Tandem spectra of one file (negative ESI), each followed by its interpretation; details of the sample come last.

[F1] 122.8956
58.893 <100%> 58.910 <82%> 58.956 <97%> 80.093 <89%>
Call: Reads as inorganic or metal-containing ion. It comes off at 1620 s. CE 53.

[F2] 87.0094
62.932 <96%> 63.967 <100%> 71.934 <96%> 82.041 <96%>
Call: Reads as inorganic or metal-containing ion. It comes off at 1472 s. CE 53.

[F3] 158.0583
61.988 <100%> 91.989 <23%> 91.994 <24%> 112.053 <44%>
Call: Best ion formula, uncertain: C3H13NO4P-. The spectrum may be mixed. It comes off at 1395 s. CE 53.

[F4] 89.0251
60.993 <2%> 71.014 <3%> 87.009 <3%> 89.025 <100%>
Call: Likely formula C3H6O3 ([M-H]-, ion C3H5O3-). It comes off at 1568 s. CE 53.
Chance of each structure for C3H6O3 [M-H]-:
Lactic acid, CC(O)C(=O)O 7%
Dihydroxyacetone, O=C(CO)CO 7%
Glyceraldehyde, O=CC(O)CO 5%
3,3-dihydroxypropanal, O=CCC(O)O 4%
prop-2-ene-1,1,2-triol, C=C(O)C(O)O 4%
none of these 73%
Annotated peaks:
60.993 CHO3- (C2H4 lost)
71.014 C3H3O2- (H2O lost)
89.025 C3H5O3- precursor

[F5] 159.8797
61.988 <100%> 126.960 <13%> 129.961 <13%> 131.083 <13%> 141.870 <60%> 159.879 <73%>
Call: Precursor loses H2O to 141.870. Formula: undetermined. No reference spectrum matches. It comes off at 1386 s. CE 53.

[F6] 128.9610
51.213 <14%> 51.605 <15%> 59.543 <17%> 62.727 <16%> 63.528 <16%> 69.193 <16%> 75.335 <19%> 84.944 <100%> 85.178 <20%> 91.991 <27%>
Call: Reads as inorganic or metal-containing ion. A better scan would help confirm this. The spectrum may be mixed. It comes off at 1395 s. CE 53.

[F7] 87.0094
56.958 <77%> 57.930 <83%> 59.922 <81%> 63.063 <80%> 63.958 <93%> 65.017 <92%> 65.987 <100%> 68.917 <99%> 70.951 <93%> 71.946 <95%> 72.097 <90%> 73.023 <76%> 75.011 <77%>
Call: Reads as inorganic or metal-containing ion. It comes off at 1293 s. CE 53.

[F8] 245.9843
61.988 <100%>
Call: Candidate ion formulas, none certain: C4H9NO7PS-, score 0.24. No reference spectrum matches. It comes off at 1651 s. CE 53.

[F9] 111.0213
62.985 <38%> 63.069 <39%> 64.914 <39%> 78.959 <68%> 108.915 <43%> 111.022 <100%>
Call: Reads as inorganic or metal-containing ion. It comes off at 1379 s. CE 53.

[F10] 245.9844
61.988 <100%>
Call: Candidate ion formulas, none certain: C4H9NO7PS-, score 0.21. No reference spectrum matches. It comes off at 1677 s. CE 53.

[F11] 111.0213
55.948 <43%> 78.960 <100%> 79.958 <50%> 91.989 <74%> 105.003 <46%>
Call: Reads as inorganic or metal-containing ion. It comes off at 1766 s. CE 53.

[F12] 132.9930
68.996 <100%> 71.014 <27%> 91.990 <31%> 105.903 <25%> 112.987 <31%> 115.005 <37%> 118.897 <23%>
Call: Precursor loses HF to 112.987. Low-mass fragments fit 71.014 C3H3O2-. Formula: undetermined. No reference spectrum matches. The spectrum may be mixed. It comes off at 1450 s. CE 53.

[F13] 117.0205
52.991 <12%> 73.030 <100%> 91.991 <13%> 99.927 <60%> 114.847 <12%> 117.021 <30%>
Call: Precursor loses CO2 to 73.030. Low-mass fragments fit 73.030 C3H5O2-. Formula: undetermined. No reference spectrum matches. It comes off at 1725 s. CE 53.

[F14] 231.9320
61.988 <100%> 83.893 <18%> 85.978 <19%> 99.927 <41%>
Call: Reads as inorganic or metal-containing ion. It comes off at 1293 s. CE 53.

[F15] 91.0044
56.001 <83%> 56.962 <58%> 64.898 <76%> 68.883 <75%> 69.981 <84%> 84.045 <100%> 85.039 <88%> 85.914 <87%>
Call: Reads as inorganic or metal-containing ion. It comes off at 1273 s. CE 53.

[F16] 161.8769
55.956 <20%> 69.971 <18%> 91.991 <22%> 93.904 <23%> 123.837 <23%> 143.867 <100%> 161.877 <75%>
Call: Reads as inorganic or metal-containing ion. It comes off at 1501 s. CE 53.

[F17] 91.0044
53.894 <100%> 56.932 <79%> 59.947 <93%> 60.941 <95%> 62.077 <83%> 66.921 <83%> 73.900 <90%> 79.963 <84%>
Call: Reads as inorganic or metal-containing ion. It comes off at 1901 s. CE 53.

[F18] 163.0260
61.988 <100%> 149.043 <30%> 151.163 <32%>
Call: Best ion formula, uncertain: C6H3N4O2-. The spectrum may be mixed. It comes off at 1469 s. CE 53.

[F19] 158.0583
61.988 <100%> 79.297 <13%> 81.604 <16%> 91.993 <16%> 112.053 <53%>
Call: Best ion formula, uncertain: C3H13NO4P-. The spectrum may be mixed. It comes off at 1293 s. CE 53.

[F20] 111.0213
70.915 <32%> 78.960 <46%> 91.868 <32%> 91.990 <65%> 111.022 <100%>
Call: Reads as inorganic or metal-containing ion. It comes off at 1431 s. CE 53.

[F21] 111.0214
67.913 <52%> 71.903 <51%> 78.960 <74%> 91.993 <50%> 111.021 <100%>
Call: Reads as inorganic or metal-containing ion. It comes off at 1613 s. CE 53.

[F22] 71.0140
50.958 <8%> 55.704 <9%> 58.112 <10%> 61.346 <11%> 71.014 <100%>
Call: Best ion formula, uncertain: C3H3O2-. May be an in-source fragment. It comes off at 1642 s. CE 53.

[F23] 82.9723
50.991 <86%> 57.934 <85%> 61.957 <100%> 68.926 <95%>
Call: Reads as inorganic or metal-containing ion. The spectrum may be mixed. It comes off at 1882 s. CE 53.

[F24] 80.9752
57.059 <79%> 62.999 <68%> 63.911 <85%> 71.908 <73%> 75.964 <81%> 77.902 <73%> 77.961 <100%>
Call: Reads as inorganic or metal-containing ion. It comes off at 1953 s. CE 53.

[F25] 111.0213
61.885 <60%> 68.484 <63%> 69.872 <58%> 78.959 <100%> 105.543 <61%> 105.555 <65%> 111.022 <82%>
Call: Reads as inorganic or metal-containing ion. The spectrum may be mixed. It comes off at 1818 s. CE 53.

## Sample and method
Source: Mus musculus
Acquired on: Thermo Q Exactive Orbitrap
Preparation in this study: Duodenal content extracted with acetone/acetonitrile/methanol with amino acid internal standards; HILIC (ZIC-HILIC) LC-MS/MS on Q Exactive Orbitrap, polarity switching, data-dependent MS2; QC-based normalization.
Treatment: vehicle (saline)
Time: 4 h after injection
Material: duodenum intestinal content
Sample metadata: treatment group: Vehicle; chromatography: HILIC; Merck SeQuant ZIC-HILIC (150 x 2.1 mm, 5 µm)
Dataset: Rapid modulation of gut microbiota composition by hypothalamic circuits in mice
